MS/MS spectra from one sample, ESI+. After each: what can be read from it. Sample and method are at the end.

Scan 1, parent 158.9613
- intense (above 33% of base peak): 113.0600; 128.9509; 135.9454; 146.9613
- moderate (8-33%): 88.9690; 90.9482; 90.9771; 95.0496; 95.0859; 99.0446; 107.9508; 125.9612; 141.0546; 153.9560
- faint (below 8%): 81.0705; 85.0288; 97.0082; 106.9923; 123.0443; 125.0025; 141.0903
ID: Likely inorganic or metal-containing ion. Estimated probability 0.80. Retention 106 s.

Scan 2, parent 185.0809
- intense (above 33% of base peak): 84.9603; 97.0652 [C6H9O+ (C3H4O3 lost)]; 125.0599 [C7H9O2+ (C2H4O2 lost)]; 139.0754 [C8H11O2+ (CH2O2 lost)]; 167.0704 [C9H11O3+ (H2O lost)]
- moderate (8-33%): 79.0549 [C6H7+ (C3H6O4 lost)]; 81.0705 [C6H9+ (C3H4O4 lost)]; 83.0499 [C5H7O+ (C4H6O3 lost)]; 85.0290 [C4H5O2+ (C5H8O2 lost)]; 93.0704 [C7H9+ (C2H4O4 lost)]; 95.0497 [C6H7O+ (C3H6O3 lost)]; 95.0860 [C7H11+ (C2H2O4 lost)]; 102.9706; 107.0859 [C8H11+ (CH2O4 lost)]; 109.0652 [C7H9O+ (C2H4O3 lost)]; 111.0444 [C6H7O2+ (C3H6O2 lost)]; 111.0808 [C7H11O+ (C2H2O3 lost)]; 120.9810; 121.0651 [C8H9O+ (CH2O2 + H2O lost)]; 121.1015; 123.0806 [C8H11O+ (CH2O3 lost)]; 139.1117; 143.9968; 149.0598 [C9H9O2+ (2 H2O lost)]; 149.0959; 162.0075; 167.1067; 185.0807 [precursor]
ID: C9H13O4+; most likely C9H12O4 as [M+H]+. No structure assigned. Estimated probability 0.79. Retention 132 s.

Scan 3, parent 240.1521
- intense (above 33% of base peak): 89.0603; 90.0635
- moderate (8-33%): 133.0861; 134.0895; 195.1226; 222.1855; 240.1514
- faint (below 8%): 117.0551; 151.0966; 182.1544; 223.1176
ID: [M+H]+ of C10H22O6, probably pentaethylene glycol, OCCOCCOCCOCCOCCO. The selected precursor is its M+1 isotope peak. Estimated probability 0.83. Retention 144 s.

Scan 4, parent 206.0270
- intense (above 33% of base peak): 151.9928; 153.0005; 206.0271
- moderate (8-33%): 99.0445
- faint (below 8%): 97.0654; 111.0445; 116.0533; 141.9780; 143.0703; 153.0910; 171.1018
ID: Candidate ion formulas, none certain: C10H8NO2S+ (51% of fragment height). Retention 160 s.

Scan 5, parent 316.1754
- intense (above 33% of base peak): 87.0446 [C4H7O2+]; 216.1231 [C10H18NO4+ (C5H8O2 lost)]; 316.1758 [precursor]
- moderate (8-33%): 81.0705 [C6H9+]; 102.0918 [C5H12NO+]; 123.1170 [C9H15+ (C6H11NO6 lost)]; 175.0963 [C8H15O4+ (C7H11NO2 lost)]; 176.0916 [C7H14NO4+ (C8H12O2 lost)]
- faint (below 8%): 84.0813 [C5H10N+]; 85.0657 [C5H9O+]; 89.0600 [C4H9O2+]; 95.0859 [C7H11+]; 103.0396 [C4H7O3+]; 131.0707 [C6H11O3+ (C9H15NO3 lost)]; 140.1437 [C9H18N+ (C6H8O6 lost)]; 159.0653 [C7H11O4+ (C8H15NO2 lost)]; 263.1484
ID: C15H26NO6+; most likely C15H25NO6 as [M+H]+. No structure assigned. Estimated probability 0.81. Retention 169 s.
Chance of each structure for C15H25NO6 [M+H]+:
CC(C)(C)OC(=O)NC1CCC(OC(=O)CCCC(=O)O)C1 (0.15)
COC(=O)CC(C[N+](=O)[O-])C1CC(C2(C)OCCO2)C1(C)C (0.04)
none of these (0.81)

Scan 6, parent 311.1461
- intense (above 33% of base peak): 267.1203 [C12H20NaO5+ (C2H4O lost)]; 311.1468 [precursor]
- faint (below 8%): 89.0602 [C4H9O2+]; 107.0854 [C8H11+]; 109.1015 [C8H13+]; 135.1176 [C10H15+ (C4H9NaO6 lost)]; 235.0753; 253.1034; 279.0853; 293.1000; 293.1342
ID: C14H24NaO6+; most likely C14H24O6 as [M+Na]+. No structure assigned. Estimated probability 0.74. Retention 171 s.

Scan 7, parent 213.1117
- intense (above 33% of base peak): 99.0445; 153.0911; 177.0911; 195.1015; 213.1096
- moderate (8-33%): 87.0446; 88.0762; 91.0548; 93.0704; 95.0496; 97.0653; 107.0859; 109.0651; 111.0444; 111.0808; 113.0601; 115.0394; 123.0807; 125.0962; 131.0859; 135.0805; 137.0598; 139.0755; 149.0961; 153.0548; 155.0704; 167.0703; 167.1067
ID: Precursor loses H2O to 195.1015, 2 H2O to 177.0911, C2H4O2 to 153.0911, CH2O2 + H2O to 149.0961. By mass alone: 155.0704 C8H11O3+, 153.0548 C8H9O3+, 149.0961 C10H13O+, 135.0805 C9H11O+, 125.0962 C8H13O+, 123.0807 C8H11O+, 115.0394 C5H7O3+, 113.0601 C6H9O2+, 111.0808 C7H11O+, 111.0444 C6H7O2+, 109.0651 C7H9O+, 107.0859 C8H11+, 99.0445 C5H7O2+, 97.0653 C6H9O+, 95.0496 C6H7O+, 93.0704 C7H9+, 91.0548 C7H7+, 88.0762 C4H10NO+, 87.0446 C4H7O2+. Retention 174 s.

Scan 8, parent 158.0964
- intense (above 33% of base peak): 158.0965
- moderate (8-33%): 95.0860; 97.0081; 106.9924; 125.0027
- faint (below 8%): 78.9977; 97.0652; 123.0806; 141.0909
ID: Ion formula probably C11H12N+. Retention 180 s.

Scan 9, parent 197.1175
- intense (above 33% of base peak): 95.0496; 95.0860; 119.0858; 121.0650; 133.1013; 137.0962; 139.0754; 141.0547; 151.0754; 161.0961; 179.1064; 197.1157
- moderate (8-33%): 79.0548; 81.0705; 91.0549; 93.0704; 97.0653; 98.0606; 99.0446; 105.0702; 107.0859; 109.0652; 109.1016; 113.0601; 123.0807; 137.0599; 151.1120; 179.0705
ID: Precursor loses 2 H2O to 161.0961, C4H8 to 141.0547, C2H4O2 to 137.0962, CH2O2 + H2O to 133.1013. By mass alone: 151.1120 C10H15O+, 141.0547 C7H9O3+, 137.0962 C9H13O+, 133.1013 C10H13+, 123.0807 C8H11O+, 121.0650 C8H9O+, 119.0858 C9H11+, 113.0601 C6H9O2+, 109.1016 C8H13+, 109.0652 C7H9O+, 107.0859 C8H11+, 105.0702 C8H9+, 99.0446 C5H7O2+, 97.0653 C6H9O+, 95.0860 C7H11+, 95.0496 C6H7O+, 93.0704 C7H9+, 91.0549 C7H7+, 81.0705 C6H9+, 79.0548 C6H7+. Retention 205 s.

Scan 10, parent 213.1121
- intense (above 33% of base peak): 88.0763; 93.0704 [C7H9+ (C4H8O4 lost)]; 95.0496 [C6H7O+ (C5H10O3 lost)]; 95.0861 [C7H11+ (C4H6O4 lost)]; 99.0445 [C5H7O2+ (C6H10O2 lost)]; 107.0859 [C8H11+ (C3H6O4 lost)]; 109.0652 [C7H9O+ (C4H8O3 lost)]; 111.0807 [C7H11O+ (C4H6O3 lost)]; 113.0600 [C6H9O2+ (C5H8O2 lost)]; 135.0805 [C9H11O+ (C2H6O3 lost)]; 149.0962 [C10H13O+ (CH2O2 + H2O lost)]; 153.0911 [C9H13O2+ (C2H4O2 lost)]; 167.1066 [C10H15O2+ (CH2O2 lost)]; 177.0912 [C11H13O2+ (2 H2O lost)]; 195.1017 [C11H15O3+ (H2O lost)]
- moderate (8-33%): 79.0548 [C6H7+ (C5H10O4 lost)]; 81.0704 [C6H9+ (C5H8O4 lost)]; 91.0550 [C7H7+ (C4H10O4 lost)]; 97.0653 [C6H9O+ (C5H8O3 lost)]; 111.0445 [C6H7O2+ (C5H10O2 lost)]; 121.0652 [C8H9O+ (C3H8O3 lost)]; 121.1013 [C9H13+ (C2H4O4 lost)]; 125.0599 [C7H9O2+ (C4H8O2 lost)]; 125.0960 [C8H13O+ (C3H4O3 lost)]; 131.0858 [C10H11+ (CH6O4 lost)]; 137.0597 [C8H9O2+ (C3H8O2 lost)]; 139.0754 [C8H11O2+ (C3H6O2 lost)]; 213.1126 [precursor]
ID: C11H17O4+; most likely C11H16O4 as [M+H]+. No structure assigned. A better scan would help confirm this. Estimated probability 0.83. Retention 232 s.

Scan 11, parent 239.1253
- intense (above 33% of base peak): 239.1255 [precursor]
- moderate (8-33%): 179.1066 [C11H15O2+ (H5NaO2 lost)]; 221.1170
- faint (below 8%): 81.0704 [C6H9+ (C5H11NaO4 lost)]; 89.0603 [C4H9O2+ (C7H11NaO2 lost)]; 95.0496 [C6H7O+ (C5H13NaO3 lost)]; 95.0860 [C7H11+ (C4H9NaO4 lost)]; 99.0445 [C5H7O2+ (C6H13NaO2 lost)]; 105.0702 [C8H9+ (C3H11NaO4 lost)]; 109.0652 [C7H9O+ (C4H11NaO3 lost)]; 119.0859 [C9H11+ (C2H9NaO4 lost)]; 121.0651 [C8H9O+ (C3H11NaO3 lost)]; 121.1014 [C9H13+ (C2H7NaO4 lost)]; 123.0807 [C8H11O+ (C3H9NaO3 lost)]; 133.1015 [C10H13+ (CH7NaO4 lost)]; 135.0807 [C9H11O+ (C2H9NaO3 lost)]; 137.0959 [C9H13O+ (C2H7NaO3 lost)]; 151.0756 [C9H11O2+ (C2H9NaO2 lost)]; 161.0963 [C11H13O+ (H7NaO3 lost)]; 163.0750; 175.1116; 179.0694 [C8H12NaO3+ (C3H8O lost)]; 181.0860; 193.0862; 193.1225; 203.1063; 207.0989; 221.0834
ID: C11H20NaO4+; most likely C11H20O4 as [M+Na]+. No structure assigned. A better scan would help confirm this. Estimated probability 0.81. Retention 247 s.

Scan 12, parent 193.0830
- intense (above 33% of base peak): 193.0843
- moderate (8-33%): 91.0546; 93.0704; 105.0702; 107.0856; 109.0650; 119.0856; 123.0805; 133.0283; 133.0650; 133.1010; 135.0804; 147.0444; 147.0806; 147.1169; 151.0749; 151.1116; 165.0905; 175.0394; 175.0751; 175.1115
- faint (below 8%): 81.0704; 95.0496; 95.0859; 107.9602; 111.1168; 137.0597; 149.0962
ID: Ion formula probably C9H14NaO3+. Retention 248 s.

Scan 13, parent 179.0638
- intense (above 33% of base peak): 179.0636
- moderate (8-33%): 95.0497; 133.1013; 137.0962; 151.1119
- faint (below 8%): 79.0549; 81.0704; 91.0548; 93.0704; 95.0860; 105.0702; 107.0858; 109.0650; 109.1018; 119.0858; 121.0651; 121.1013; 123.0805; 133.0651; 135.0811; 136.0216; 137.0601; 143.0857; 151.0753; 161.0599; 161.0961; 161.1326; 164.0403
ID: Ion formula probably C9H11N2S+. This spectrum alone may not be enough to confirm it. Retention 264 s.

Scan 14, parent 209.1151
- intense (above 33% of base peak): 209.1152 [precursor]
- moderate (8-33%): 84.9603; 107.0858 [C8H11+ (C2H7NaO3 lost)]; 109.0651 [C7H9O+ (C3H9NaO2 lost)]; 121.1014 [C9H13+ (CH5NaO3 lost)]; 135.0804 [C9H11O+ (CH7NaO2 lost)]; 145.1013; 149.0962 [C10H13O+ (H5NaO2 lost)]; 151.0746; 163.1118; 191.1063
- faint (below 8%): 81.0705 [C6H9+ (C4H9NaO3 lost)]; 93.0704 [C7H9+ (C3H9NaO3 lost)]; 95.0497 [C6H7O+ (C4H11NaO2 lost)]; 99.0445 [C5H7O2+ (C5H11NaO lost)]; 121.0649 [C8H9O+ (C2H9NaO2 lost)]; 123.0807 [C8H11O+ (C2H7NaO2 lost)]; 131.0857 [C10H11+ (H7NaO3 lost)]; 133.1016 [C10H13+ (H5NaO3 lost)]; 135.1170 [C10H15+ (H3NaO3 lost)]; 143.9968; 149.0598; 151.1125 [C10H15O+ (H3NaO2 lost)]; 163.0752; 167.0700; 167.1065 [C10H15O2+ (H3NaO lost)]; 173.0966; 191.1435
ID: Ion formula probably C10H18NaO3+. This spectrum alone may not be enough to confirm it. Estimated probability 0.72. Retention 270 s.

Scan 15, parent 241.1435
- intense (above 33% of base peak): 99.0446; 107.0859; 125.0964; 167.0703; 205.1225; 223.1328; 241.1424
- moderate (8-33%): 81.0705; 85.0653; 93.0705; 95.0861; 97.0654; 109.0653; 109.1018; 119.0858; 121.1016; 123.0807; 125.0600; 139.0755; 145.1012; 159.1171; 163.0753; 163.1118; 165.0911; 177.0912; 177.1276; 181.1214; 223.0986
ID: Precursor loses H2O to 223.1328, 2 H2O to 205.1225, CH2O2 + H2O to 177.1276, C6H10O4 to 95.0861. Candidate ion formulas, none certain: C13H21O4+ (88% of fragment height). The first would be C13H20O4 as [M+H]+. Under C13H21O4+: fragments: 223.1328 C13H19O3+, 205.1225 C13H17O2+, 177.1276 C12H17O+, 177.0912 C11H13O2+, 167.0703 C9H11O3+, 165.0911 C10H13O2+, 163.1118 C11H15O+, 163.0753 C10H11O2+, 159.1171 C12H15+, 145.1012 C11H13+, 139.0755 C8H11O2+, 125.0964 C8H13O+, 125.0600 C7H9O2+, 123.0807 C8H11O+, 121.1016 C9H13+, 119.0858 C9H11+, 109.1018 C8H13+, 109.0653 C7H9O+, 107.0859 C8H11+, 99.0446 C5H7O2+, 97.0654 C6H9O+, 95.0861 C7H11+, 93.0705 C7H9+, 85.0653 C5H9O+, 81.0705 C6H9+. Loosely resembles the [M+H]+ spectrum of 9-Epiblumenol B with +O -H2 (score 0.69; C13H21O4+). Retention 277 s.

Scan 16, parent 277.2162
- intense (above 33% of base peak): 95.0497 [C6H7O+ (C12H22O lost)]
- moderate (8-33%): 81.0705 [C6H9+ (C12H20O2 lost)]; 93.0705 [C7H9+ (C11H20O2 lost)]; 95.0861 [C7H11+ (C11H18O2 lost)]; 105.0707 [C8H9+ (C10H20O2 lost)]; 107.0859 [C8H11+ (C10H18O2 lost)]; 109.0654 [C7H9O+ (C11H20O lost)]; 121.1018 [C9H13+ (C9H16O2 lost)]; 123.0807 [C8H11O+ (C10H18O lost)]; 123.1172 [C9H15+ (C9H14O2 lost)]; 135.1171 [C10H15+ (C8H14O2 lost)]; 145.1012 [C11H13+ (C7H16O2 lost)]; 163.1480 [C12H19+ (C6H10O2 lost)]; 187.1482 [C14H19+ (C4H10O2 lost)]; 212.9454; 230.9570; 259.2065 [C18H27O+ (H2O lost)]; 277.2148 [precursor]
- faint (below 8%): 85.0653 [C5H9O+ (C13H20O lost)]; 87.0445 [C4H7O2+ (C14H22 lost)]; 97.0655 [C6H9O+ (C12H20O lost)]; 99.0446 [C5H7O2+ (C13H22 lost)]; 99.0813 [C6H11O+ (C12H18O lost)]; 109.1017 [C8H13+ (C10H16O2 lost)]; 135.0807 [C9H11O+ (C9H18O lost)]; 147.1173 [C11H15+ (C7H14O2 lost)]; 171.1168; 259.1334
ID: C18H29O2+; most likely C18H28O2 as [M+H]+. No structure assigned. Estimated probability 0.85. Retention 289 s.
Chance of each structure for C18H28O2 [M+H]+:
Bolandiol, CC12CCC3C4CCC(O)C=C4CCC3C1CCC2O (0.11)
none of these (0.89)

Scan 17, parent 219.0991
- intense (above 33% of base peak): 219.0993 [precursor]
- moderate (8-33%): 85.0290 [C4H5O2+ (C7H11NaO lost)]; 133.1014 [C10H13+ (CH3NaO3 lost)]; 159.0207
- faint (below 8%): 81.0704 [C6H9+ (C5H7NaO3 lost)]; 82.9455; 91.0548 [C7H7+ (C4H9NaO3 lost)]; 93.0702 [C7H9+ (C4H7NaO3 lost)]; 95.0494 [C6H7O+ (C5H9NaO2 lost)]; 95.0859 [C7H11+ (C4H5NaO3 lost)]; 105.0703 [C8H9+ (C3H7NaO3 lost)]; 107.0857 [C8H11+ (C3H5NaO3 lost)]; 109.0650 [C7H9O+ (C4H7NaO2 lost)]; 109.1016 [C8H13+ (C3H3NaO3 lost)]; 119.0858 [C9H11+ (C2H5NaO3 lost)]; 123.1169 [C9H15+ (C2HNaO3 lost)]; 127.0389 [C6H7O3+ (C5H9Na lost)]; 131.0858 [C10H11+ (CH5NaO3 lost)]; 137.0964 [C9H13O+ (C2H3NaO2 lost)]; 145.1014 [C11H13+ (H3NaO3 lost)]; 147.1166; 151.1119 [C10H15O+ (CHNaO2 lost)]; 152.0785; 159.1170; 166.1311; 177.0916 [C11H13O2+ (H3NaO lost)]; 177.1271; 202.1157
ID: Ion formula C11H16NaO3+; adduct and structure open. Another ion of the same compound would help confirm this. Estimated probability 0.98. Retention 296 s.

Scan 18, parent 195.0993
- intense (above 33% of base peak): 177.0910; 195.1011 [precursor]
- moderate (8-33%): 89.0603 [C4H9O2+ (C5H7NaO lost)]; 93.0704 [C7H9+ (C2H7NaO3 lost)]; 107.0859 [C8H11+ (CH5NaO3 lost)]; 109.0652 [C7H9O+ (C2H7NaO2 lost)]; 121.1014 [C9H13+ (H3NaO3 lost)]; 135.0807 [C9H11O+ (H5NaO2 lost)]; 135.1170; 137.0963 [C9H13O+ (H3NaO2 lost)]; 138.0662; 149.0962; 153.0909 [C9H13O2+ (H3NaO lost)]; 177.1269
- faint (below 8%): 79.0549 [C6H7+ (C3H9NaO3 lost)]; 81.0706 [C6H9+ (C3H7NaO3 lost)]; 95.0497 [C6H7O+ (C3H9NaO2 lost)]; 95.0861 [C7H11+ (C2H5NaO3 lost)]; 105.0704 [C8H9+ (CH7NaO3 lost)]; 109.1017 [C8H13+ (CH3NaO3 lost)]; 111.0444 [C6H7O2+ (C3H9NaO lost)]; 119.0857 [C9H11+ (H5NaO3 lost)]; 121.0652 [C8H9O+ (CH7NaO2 lost)]; 131.0857; 137.0600; 149.1326; 151.1118; 159.1168
ID: Ion formula probably C9H16NaO3+. Estimated probability 0.59. Retention 313 s.

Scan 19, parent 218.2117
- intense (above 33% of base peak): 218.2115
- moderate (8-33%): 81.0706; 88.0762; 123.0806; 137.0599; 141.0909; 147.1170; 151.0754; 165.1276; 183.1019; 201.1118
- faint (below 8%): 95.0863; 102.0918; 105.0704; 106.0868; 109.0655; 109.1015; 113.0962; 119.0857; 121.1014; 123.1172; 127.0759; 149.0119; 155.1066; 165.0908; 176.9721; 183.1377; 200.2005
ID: By mass alone: 106.0868 C4H12NO2+, 102.0918 C5H12NO+, 88.0762 C4H10NO+. Retention 333 s.

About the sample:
Study organism: Lingulodinium
Acquired on: Q Exactive
This injection: material: sea spray aerosol (PPL extracted); setting: coastal pier, red tide bloom; method: positive mode
Title: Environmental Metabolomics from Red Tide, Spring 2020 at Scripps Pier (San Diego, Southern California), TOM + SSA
